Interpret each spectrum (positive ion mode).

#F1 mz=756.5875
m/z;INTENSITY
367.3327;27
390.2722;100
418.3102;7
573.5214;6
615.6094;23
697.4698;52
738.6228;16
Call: The ion is C43H83NO7P+. A better scan would help confirm this. Some main peaks are unassigned, so the spectrum may be mixed. Elutes at 58.8 min.

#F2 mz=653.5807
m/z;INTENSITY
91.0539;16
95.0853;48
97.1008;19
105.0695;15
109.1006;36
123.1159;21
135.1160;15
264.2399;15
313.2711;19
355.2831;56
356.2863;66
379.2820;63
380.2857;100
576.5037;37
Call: By mass alone: 135.1160 C10H15+, 123.1159 C9H15+, 109.1006 C8H13+, 105.0695 C8H9+, 97.1008 C7H13+, 95.0853 C7H11+, 91.0539 C7H7+. Commonly read as 91.0539 (benzyl or tropylium), though other structures fit. No confident formula. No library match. Elutes at 58.7 min.

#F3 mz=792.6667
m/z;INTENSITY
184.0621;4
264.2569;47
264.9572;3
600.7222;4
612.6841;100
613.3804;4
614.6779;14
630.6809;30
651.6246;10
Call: The ion is C48H90NO7+. A better scan would help confirm this. Some main peaks are unassigned, so the spectrum may be mixed. Elutes at 58.8 min.

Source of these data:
Organism: Mus musculus
MS platform: LTQ Orbitrap Velos
Method: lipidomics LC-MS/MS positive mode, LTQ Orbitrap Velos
Material: lung
Time: 4 days
Project: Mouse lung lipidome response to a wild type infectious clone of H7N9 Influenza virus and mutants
